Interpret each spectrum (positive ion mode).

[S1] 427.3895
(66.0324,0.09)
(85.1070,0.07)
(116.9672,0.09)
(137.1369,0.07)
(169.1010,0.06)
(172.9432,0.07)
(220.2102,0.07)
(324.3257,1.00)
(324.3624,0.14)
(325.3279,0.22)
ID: Ion C25H51N2O3+, likely [M+H]+ of C25H50N2O3; structure open. Retention time: 7.4 min.
Possible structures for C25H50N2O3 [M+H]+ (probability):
carboxymethyl-dimethyl-[3-(octadecanoylamino)propyl]azanium, CCCCCCCCCCCCCCCCCC(=O)NCCC[N+](C)(C)CC(=O)[O-], p=0.38
CC(C)CCCCCCCCCCCCCCC(=O)NCCC[N+](C)(C)CC(=O)[O-], p=0.07
not listed, p=0.55
Assigned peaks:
169.1010 = C13H13+
324.3257 = C21H42NO+ (loss of C4H9NO2)
324.3624 = C22H46N+ (loss of C3H5NO3)

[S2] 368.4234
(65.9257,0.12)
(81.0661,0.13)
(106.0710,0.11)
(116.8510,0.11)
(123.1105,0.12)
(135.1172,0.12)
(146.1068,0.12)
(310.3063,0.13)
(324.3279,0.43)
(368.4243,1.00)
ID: Tentative composition C25H54N+. This scan alone may not settle the call. Much of the strong signal is not assigned to this ion. Retention time: 9.4 min.

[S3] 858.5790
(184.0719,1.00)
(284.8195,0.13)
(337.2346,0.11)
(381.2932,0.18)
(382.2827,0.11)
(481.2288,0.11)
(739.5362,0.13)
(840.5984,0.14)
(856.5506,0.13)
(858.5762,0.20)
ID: Tentative composition C46H85NO11P+. This scan alone may not settle the call. Retention time: 9.2 min.
Assigned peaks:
184.0719 = C9H12O4+•
858.5762 = C46H85NO11P+ precursor

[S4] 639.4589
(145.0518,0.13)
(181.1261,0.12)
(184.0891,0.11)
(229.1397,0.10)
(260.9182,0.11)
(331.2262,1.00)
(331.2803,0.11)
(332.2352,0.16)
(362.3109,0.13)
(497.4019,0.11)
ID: Tentative composition C38H64NaO6+. This scan alone may not settle the call. Retention time: 8.2 min.
Assigned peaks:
184.0891 = C13H12O+•
229.1397 = C10H22NaO4+
332.2352 = C21H32O3+•
497.4019 = C33H53O3+ (loss of C5H11NaO3)

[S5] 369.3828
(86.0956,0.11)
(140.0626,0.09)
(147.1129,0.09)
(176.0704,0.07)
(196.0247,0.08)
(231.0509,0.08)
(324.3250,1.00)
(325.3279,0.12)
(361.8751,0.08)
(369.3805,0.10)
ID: Ion C23H49N2O+, likely [M+H]+ of C23H48N2O; structure open. Retention time: 7.9 min.
Possible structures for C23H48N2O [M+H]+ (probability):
Stearamidopropyl dimethylamine, CCCCCCCCCCCCCCCCCC(=O)NCCCN(C)C, p=0.38
N-[3-(dimethylamino)propyl]-16-methylheptadecanamide, CC(C)CCCCCCCCCCCCCCC(=O)NCCCN(C)C, p=0.20
N-[1-(dimethylamino)propan-2-yl]octadecanamide, CCCCCCCCCCCCCCCCCC(=O)NC(C)CN(C)C, p=0.04
not listed, p=0.38
Assigned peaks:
86.0956 = C5H12N+
324.3250 = C21H42NO+ (loss of C2H7N)
369.3805 = C23H49N2O+ precursor

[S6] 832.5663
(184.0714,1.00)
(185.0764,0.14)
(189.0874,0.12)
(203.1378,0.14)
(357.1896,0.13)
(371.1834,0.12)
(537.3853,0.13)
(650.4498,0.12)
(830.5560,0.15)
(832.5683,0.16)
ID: Tentative composition C44H83NO11P+. This scan alone may not settle the call. Retention time: 8.3 min.

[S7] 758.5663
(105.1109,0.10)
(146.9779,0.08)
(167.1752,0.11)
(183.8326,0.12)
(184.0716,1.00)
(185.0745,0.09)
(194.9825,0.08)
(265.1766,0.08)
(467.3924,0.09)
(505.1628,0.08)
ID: Ion formula C42H81NO8P+; adduct and structure open. This scan alone may not settle the call. Retention time: 9.0 min.

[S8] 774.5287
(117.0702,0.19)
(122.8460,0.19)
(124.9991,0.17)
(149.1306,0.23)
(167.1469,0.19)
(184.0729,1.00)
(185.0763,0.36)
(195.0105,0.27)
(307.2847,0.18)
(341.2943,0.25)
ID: A weak lead: PS 35:2, C41H76NO10P, [M+H]+. Retention time: 8.9 min.

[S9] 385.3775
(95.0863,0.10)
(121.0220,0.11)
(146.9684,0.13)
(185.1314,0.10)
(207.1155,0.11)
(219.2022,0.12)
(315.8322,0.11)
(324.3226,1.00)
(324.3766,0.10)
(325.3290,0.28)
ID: Tentative composition C23H49N2O2+. This scan alone may not settle the call. Much of the strong signal is not assigned to this ion. Retention time: 7.7 min.

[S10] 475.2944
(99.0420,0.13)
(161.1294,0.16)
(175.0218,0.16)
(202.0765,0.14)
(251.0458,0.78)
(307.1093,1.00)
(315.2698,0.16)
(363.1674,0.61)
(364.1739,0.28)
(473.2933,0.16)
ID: Tentative composition C28H44O4P+. This scan alone may not settle the call. Much of the strong signal is not assigned to this ion. Retention time: 8.7 min.

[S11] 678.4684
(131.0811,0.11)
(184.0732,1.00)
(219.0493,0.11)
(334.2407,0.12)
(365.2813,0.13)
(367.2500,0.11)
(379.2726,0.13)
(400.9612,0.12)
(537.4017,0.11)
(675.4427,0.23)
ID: Tentative composition C35H69NO9P+. This scan alone may not settle the call. Retention time: 8.6 min.
Assigned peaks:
184.0732 = C5H15NO4P+
365.2813 = C19H42O4P+
379.2726 = C22H37NO4+•

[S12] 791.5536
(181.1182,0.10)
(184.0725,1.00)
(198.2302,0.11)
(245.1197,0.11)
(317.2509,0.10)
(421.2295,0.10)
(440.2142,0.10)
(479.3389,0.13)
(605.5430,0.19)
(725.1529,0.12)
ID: A weak lead: PS 35:2, C41H76NO10P, [M+NH4]+. Retention time: 8.8 min.
Assigned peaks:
181.1182 = C6H17N2O4+
184.0725 = C5H15NO4P+
479.3389 = C28H47O6+

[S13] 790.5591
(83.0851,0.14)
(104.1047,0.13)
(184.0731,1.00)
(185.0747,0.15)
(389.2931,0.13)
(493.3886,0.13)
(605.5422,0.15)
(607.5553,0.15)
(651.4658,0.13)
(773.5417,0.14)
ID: Tentative composition C42H81NO10P+. Likely class: Glycerophospholipids. Retention time: 8.8 min.
Assigned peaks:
83.0851 = C6H11+
184.0731 = C5H15NO4P+
389.2931 = C24H39NO3+•
493.3886 = C30H53O5+

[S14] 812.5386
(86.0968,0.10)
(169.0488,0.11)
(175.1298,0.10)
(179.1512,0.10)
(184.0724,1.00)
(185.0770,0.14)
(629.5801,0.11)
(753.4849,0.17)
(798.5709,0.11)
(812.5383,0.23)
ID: Ion formula C44H79NO10P+; adduct and structure open. This scan alone may not settle the call. Retention time: 9.1 min.
Assigned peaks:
86.0968 = C5H12N+
169.0488 = C8H9O4+
184.0724 = C5H15NO4P+
812.5383 = C44H79NO10P+ precursor

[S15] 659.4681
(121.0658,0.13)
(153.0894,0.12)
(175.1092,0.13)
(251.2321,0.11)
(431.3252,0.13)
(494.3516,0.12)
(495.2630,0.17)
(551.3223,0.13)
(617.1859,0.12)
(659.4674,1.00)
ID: Tentative composition C34H68NaO10+. Another ion of the same compound would help confirm this. Retention time: 9.6 min.

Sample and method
Source: Mus musculus
Mass spectrometer: maXis
Study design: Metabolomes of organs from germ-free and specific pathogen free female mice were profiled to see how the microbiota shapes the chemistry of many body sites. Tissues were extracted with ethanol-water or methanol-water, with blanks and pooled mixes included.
Genotype: specific pathogen free
Health: healthy
Extract: ethanol-water (9:1)
Sex: female
Method: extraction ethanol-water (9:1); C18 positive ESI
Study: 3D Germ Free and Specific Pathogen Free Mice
Keywords: mouse
Accession: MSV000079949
